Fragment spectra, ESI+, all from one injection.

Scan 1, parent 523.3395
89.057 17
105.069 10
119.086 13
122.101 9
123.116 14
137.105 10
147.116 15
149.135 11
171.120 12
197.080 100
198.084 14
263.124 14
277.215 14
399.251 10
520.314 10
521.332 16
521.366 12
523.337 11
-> Low-mass fragments fit 147.116 C11H15+. RT 7.9 min.

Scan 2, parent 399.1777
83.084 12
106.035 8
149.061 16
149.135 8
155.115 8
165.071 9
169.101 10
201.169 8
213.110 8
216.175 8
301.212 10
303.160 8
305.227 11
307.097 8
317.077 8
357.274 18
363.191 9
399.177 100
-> Tentative composition C21H28NaO6+. RT 4.9 min.

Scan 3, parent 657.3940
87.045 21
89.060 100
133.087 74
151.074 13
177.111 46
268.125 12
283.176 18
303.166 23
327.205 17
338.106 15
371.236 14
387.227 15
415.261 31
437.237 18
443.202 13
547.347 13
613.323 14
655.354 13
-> Low-mass fragments fit 133.087 C6H13O3+, 89.060 C4H9O2+. Possible markers: 133.087 (polyethylene glycol unit), 89.060 (polyethylene glycol unit). RT 3.7 min.

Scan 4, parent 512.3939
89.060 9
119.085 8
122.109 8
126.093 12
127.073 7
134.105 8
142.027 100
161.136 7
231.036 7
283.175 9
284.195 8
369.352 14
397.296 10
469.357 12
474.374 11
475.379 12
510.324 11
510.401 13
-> Low-mass fragments fit 119.085 C9H11+, 89.060 C4H9O2+. RT 7.1 min.

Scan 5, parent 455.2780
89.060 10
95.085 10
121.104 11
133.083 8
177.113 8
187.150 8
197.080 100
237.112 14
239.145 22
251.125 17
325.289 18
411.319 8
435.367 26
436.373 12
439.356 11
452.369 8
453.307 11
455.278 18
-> Low-mass fragments fit 95.085 C7H11+, 89.060 C4H9O2+. RT 7.1 min.

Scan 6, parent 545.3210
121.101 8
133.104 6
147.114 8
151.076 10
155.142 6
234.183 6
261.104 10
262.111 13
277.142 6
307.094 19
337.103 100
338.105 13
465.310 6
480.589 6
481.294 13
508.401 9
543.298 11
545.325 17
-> Low-mass fragments fit 151.076 C9H11O2+, 121.101 C9H13+. Formula candidates: C26H51NaO8P+ (66% of fragment height). RT 4.8 min.

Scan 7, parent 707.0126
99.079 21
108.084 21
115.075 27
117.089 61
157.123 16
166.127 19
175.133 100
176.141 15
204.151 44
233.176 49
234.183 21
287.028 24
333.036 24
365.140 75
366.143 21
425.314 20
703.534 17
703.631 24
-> Low-mass fragments fit 157.123 C9H17O2+, 115.075 C6H11O2+. RT 8.3 min.

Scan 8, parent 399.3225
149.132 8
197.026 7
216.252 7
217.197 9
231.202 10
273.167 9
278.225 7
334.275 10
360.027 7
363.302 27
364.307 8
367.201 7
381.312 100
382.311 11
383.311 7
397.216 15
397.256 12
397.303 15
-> Tentative composition C22H43N2O4+. RT 4.1 min.
Peak formulas, by exact mass: 149.132 = C11H17+; 334.275 = C21H36NO2+ (loss of CH7NO2); 363.302 = C22H39N2O2+ (loss of 2 H2O); 381.312 = C22H41N2O3+ (loss of H2O)

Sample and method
Source: Homo sapiens
Mass spectrometer: maXis
Study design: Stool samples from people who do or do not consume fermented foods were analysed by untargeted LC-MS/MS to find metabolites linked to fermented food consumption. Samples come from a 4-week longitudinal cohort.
Material: feces
Project: Danone fermentation study
